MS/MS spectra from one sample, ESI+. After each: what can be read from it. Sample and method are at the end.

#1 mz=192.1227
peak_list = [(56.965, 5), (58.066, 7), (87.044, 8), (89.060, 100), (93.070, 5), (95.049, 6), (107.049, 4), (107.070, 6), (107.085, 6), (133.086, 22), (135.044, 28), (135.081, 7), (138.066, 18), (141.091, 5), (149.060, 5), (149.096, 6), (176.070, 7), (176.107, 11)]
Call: Assigned ions: 107.070 C4H11O3+, 89.060 C4H9O2+, 87.044 C4H7O2+, 58.066 C3H8N+. Best ion formula, uncertain: C8H18NO4+. (p = 0.90). It comes off at 37 s.

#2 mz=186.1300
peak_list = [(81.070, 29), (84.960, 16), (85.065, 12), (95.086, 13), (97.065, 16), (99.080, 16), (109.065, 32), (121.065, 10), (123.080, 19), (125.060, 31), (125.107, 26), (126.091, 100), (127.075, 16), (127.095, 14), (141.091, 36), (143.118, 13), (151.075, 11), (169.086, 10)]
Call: Fragments with one fitting formula: 95.086 C7H11+, 81.070 C6H9+. It comes off at 46 s.

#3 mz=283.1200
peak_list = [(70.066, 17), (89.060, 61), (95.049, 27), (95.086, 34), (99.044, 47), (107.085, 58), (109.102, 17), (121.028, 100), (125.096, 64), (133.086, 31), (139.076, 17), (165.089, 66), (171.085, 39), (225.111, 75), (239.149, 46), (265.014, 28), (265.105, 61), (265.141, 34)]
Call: Fragments with one fitting formula: 109.102 C8H13+, 107.085 C8H11+, 95.086 C7H11+, 89.060 C4H9O2+, 70.066 C4H8N+. It comes off at 58 s.

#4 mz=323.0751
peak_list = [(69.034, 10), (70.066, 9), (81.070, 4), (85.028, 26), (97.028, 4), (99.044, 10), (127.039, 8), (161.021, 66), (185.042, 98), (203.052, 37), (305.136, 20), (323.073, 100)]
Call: Peaks explained: 203.052 C6H12NaO6+, 185.042 C6H10NaO5+, 161.021 C7H6NaO3+, 85.028 C4H5O2+. [M+Na]+ of C13H16O8; a weak lead is Benzoic acid + 1O, O-Hex, O=C(O)c1ccccc1OC1OC(CO)C(O)C(O)C1O or something close to it. Class: Organooxygen compounds. (p = 0.52). It comes off at 88 s.
Possible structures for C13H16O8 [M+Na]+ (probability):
- Benzoic acid + 1O, O-Hex, O=C(O)c1ccccc1OC1OC(CO)C(O)C(O)C1O: 0.13
- glucosyl salicylate, O=C(OC1OC(CO)C(O)C(O)C1O)c1ccccc1O: 0.06
- none of these: 0.81

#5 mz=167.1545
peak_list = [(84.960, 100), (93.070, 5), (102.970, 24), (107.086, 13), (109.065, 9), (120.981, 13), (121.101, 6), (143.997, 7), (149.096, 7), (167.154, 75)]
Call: Best ion formula, uncertain: C10H19N2+. The call may need more than this one scan. Some main peaks are unassigned, so the spectrum may be mixed. It comes off at 172 s.

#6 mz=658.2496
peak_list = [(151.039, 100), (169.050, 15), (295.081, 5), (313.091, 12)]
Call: Tentative formulas, best first: C33H40NO13+, score 0.42. It comes off at 188 s.

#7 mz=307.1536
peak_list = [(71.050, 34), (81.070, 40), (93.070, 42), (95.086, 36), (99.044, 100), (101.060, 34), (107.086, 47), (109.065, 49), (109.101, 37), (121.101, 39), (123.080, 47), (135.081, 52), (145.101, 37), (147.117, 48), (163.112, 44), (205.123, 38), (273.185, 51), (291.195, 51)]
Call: Neutral losses: C6H10O5 to 145.101. Main product ions: 147.117 C11H15+, 109.065 C7H9O+, 99.044 C5H7O2+. C15H24NaO5+; most likely C15H24O5 as [M+Na]+. No structure assigned. (p = 0.89). It comes off at 189 s.

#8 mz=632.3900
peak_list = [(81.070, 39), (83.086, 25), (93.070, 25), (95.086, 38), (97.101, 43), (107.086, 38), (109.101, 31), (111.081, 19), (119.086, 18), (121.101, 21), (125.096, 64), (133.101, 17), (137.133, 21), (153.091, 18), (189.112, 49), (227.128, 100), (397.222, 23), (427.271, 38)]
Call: Fragments with one fitting formula: 109.101 C8H13+, 107.086 C8H11+, 97.101 C7H13+, 95.086 C7H11+, 81.070 C6H9+. Tentative formulas, best first: C32H59NO9P+, score 0.12. It comes off at 308 s.

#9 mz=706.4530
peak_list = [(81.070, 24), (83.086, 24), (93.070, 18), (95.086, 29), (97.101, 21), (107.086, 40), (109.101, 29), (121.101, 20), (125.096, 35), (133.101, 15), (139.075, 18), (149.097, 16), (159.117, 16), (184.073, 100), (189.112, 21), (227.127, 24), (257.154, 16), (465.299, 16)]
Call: Fragments with one fitting formula: 109.101 C8H13+, 107.086 C8H11+, 95.086 C7H11+, 83.086 C6H11+, 81.070 C6H9+. Tentative formulas, best first: C39H64NO10+, score 0.37. It comes off at 311 s.

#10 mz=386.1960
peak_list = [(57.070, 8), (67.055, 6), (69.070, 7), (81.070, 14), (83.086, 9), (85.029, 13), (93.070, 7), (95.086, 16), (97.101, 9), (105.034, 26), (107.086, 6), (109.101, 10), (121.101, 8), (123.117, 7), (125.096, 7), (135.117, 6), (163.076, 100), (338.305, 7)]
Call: Tentative formulas, best first: C22H28NO5+, score 0.75. Under C22H28NO5+: fragments: 163.076 C10H11O2+, 105.034 C7H5O+, 95.086 C7H11+. It comes off at 318 s.

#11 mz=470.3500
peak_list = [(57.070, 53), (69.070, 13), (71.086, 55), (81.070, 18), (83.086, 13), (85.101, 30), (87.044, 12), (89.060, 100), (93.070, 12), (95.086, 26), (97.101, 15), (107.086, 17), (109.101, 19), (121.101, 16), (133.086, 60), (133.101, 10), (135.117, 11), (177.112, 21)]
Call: Fragments with one fitting formula: 95.086 C7H11+, 89.060 C4H9O2+, 85.101 C6H13+, 71.086 C5H11+, 57.070 C4H9+. Tentative formulas, best first: C26H48NO6+, score 0.38. It comes off at 323 s.

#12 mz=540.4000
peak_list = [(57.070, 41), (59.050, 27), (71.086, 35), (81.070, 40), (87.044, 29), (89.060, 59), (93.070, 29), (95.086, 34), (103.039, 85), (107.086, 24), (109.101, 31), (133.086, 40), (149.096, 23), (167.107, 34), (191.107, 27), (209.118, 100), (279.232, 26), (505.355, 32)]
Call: Fragments with one fitting formula: 103.039 C4H7O3+, 89.060 C4H9O2+, 81.070 C6H9+, 71.086 C5H11+, 57.070 C4H9+. Tentative formulas, best first: C29H54N3O6+, score 0.15; C27H59NO7P+, score 0.08. It comes off at 332 s.

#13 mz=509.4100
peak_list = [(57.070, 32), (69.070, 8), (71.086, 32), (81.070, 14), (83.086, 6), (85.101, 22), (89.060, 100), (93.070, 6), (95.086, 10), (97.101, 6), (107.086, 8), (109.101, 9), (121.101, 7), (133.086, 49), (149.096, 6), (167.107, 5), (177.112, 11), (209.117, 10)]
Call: Fragments with one fitting formula: 89.060 C4H9O2+, 85.101 C6H13+, 81.070 C6H9+, 71.086 C5H11+, 57.070 C4H9+. It comes off at 332 s.

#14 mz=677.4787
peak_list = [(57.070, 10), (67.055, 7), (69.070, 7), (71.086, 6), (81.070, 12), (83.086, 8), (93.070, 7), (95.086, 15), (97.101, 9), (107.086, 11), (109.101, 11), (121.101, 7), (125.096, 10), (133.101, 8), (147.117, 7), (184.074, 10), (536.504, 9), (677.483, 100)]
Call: Fragments with one fitting formula: 109.101 C8H13+, 107.086 C8H11+, 95.086 C7H11+, 81.070 C6H9+, 57.070 C4H9+. It comes off at 341 s.

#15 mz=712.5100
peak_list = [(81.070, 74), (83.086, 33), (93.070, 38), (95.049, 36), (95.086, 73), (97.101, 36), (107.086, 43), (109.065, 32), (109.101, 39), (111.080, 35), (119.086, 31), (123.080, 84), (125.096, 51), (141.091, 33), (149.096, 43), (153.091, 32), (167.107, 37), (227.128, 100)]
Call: Fragments with one fitting formula: 109.101 C8H13+, 107.086 C8H11+, 95.086 C7H11+, 93.070 C7H9+, 81.070 C6H9+. Tentative formulas, best first: C36H75NO10P+, score 0.12. It comes off at 353 s.

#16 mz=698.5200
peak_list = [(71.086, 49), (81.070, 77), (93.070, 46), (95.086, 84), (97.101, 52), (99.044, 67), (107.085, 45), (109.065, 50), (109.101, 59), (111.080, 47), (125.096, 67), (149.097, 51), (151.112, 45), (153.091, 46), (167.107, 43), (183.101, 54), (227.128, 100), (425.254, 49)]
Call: Peaks explained: 227.128 C12H19O4+, 183.101 C10H15O3+, 109.101 C8H13+, 99.044 C5H7O2+, 95.086 C7H11+, 81.070 C6H9+. Best ion formula, uncertain: C39H72NO9+. It comes off at 366 s.

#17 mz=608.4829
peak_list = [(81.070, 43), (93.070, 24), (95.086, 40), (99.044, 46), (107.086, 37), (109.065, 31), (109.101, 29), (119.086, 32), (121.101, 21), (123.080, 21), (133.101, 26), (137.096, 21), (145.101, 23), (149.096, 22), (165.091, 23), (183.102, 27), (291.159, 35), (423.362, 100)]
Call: Fragments with one fitting formula: 119.086 C9H11+, 109.101 C8H13+, 107.086 C8H11+, 95.086 C7H11+, 81.070 C6H9+. It comes off at 380 s.

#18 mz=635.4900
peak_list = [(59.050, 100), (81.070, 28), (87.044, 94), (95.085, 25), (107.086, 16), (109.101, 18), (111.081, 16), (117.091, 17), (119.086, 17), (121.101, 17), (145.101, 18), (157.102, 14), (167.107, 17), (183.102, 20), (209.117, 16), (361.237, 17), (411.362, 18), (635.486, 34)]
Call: C38H67O7+; most likely C38H66O7 as [M+H]+. No structure assigned. Another ion of the same compound would help confirm this. (p = 0.83). It comes off at 399 s.

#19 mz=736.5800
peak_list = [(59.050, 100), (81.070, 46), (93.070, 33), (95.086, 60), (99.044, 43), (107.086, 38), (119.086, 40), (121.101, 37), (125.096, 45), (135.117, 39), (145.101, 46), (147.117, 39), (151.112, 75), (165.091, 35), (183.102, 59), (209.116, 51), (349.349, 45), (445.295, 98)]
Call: Fragments with one fitting formula: 151.112 C10H15O+, 145.101 C11H13+, 95.086 C7H11+, 81.070 C6H9+, 59.050 C3H7O+. It comes off at 404 s.

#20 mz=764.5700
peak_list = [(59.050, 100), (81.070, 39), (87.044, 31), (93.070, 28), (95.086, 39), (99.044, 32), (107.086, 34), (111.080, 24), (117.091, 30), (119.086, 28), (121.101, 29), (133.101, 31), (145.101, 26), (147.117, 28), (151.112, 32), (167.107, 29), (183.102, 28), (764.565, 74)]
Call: Fragments with one fitting formula: 107.086 C8H11+, 99.044 C5H7O2+, 95.086 C7H11+, 81.070 C6H9+, 59.050 C3H7O+. It comes off at 408 s.

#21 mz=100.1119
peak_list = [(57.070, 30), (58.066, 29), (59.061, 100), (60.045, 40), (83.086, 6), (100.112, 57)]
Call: Neutral losses: C3H6 to 58.066. Assigned ions: 83.086 C6H11+, 58.066 C3H8N+, 57.070 C4H9+. C6H14N+; most likely C6H13N as [M+H]+. No structure assigned. Some main peaks are unassigned, so the spectrum may be mixed. It comes off at 434 s.

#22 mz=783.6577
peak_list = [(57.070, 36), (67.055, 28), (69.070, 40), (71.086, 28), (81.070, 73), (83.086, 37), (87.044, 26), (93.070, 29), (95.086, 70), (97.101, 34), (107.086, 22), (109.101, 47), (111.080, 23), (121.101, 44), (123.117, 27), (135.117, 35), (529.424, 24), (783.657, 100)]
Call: Fragments with one fitting formula: 109.101 C8H13+, 95.086 C7H11+, 83.086 C6H11+, 81.070 C6H9+, 69.070 C5H9+. It comes off at 449 s.

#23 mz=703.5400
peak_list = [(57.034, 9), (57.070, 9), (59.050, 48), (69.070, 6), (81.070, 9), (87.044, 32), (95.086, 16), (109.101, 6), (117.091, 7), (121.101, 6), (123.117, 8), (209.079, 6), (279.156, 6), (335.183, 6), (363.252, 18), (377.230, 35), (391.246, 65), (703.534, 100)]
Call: Fragments with one fitting formula: 95.086 C7H11+, 87.044 C4H7O2+, 81.070 C6H9+, 59.050 C3H7O+, 57.070 C4H9+. Tentative formulas, best first: C38H76N2O7P+, score 0.13. It comes off at 451 s.

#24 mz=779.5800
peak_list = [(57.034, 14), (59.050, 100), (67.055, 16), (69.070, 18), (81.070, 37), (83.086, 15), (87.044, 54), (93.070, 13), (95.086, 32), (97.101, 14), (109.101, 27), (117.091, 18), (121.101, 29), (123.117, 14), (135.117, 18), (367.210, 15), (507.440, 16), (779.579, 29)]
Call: Fragments with one fitting formula: 109.101 C8H13+, 95.086 C7H11+, 87.044 C4H7O2+, 81.070 C6H9+, 59.050 C3H7O+. It comes off at 451 s.

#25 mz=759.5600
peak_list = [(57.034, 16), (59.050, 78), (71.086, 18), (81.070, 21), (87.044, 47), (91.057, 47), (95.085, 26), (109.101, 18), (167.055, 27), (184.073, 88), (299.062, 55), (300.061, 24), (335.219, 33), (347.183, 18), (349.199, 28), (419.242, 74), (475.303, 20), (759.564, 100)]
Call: Fragments with one fitting formula: 95.085 C7H11+, 87.044 C4H7O2+, 81.070 C6H9+, 71.086 C5H11+, 59.050 C3H7O+. It comes off at 452 s.

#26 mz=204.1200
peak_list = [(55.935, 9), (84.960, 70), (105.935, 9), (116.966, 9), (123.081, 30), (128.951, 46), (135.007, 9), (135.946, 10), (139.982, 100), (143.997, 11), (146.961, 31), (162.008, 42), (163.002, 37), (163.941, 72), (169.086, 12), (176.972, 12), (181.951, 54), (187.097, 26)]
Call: No confident match or formula. It comes off at 493 s.

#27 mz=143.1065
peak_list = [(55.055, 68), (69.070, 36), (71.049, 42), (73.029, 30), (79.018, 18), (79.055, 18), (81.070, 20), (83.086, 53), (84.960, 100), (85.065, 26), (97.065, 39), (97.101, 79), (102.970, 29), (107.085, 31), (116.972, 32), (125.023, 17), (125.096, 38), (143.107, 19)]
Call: Neutral losses: 2 H2O to 107.085, CH2O2 to 97.101, C2H6O to 97.065, C2H4O2 to 83.086. C8H15O2+; most likely C8H14O2 as [M+H]+. No structure assigned. (p = 0.80). It comes off at 512 s.

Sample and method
Species: Homo sapiens
Instrument: Q Exactive
Material: oral cavity
Clinical group: healthy
Method: C18 positive ESI, Q Exactive
Extract: ethanol-water (9:1)
Title: Amerindians UrbanizationGradient
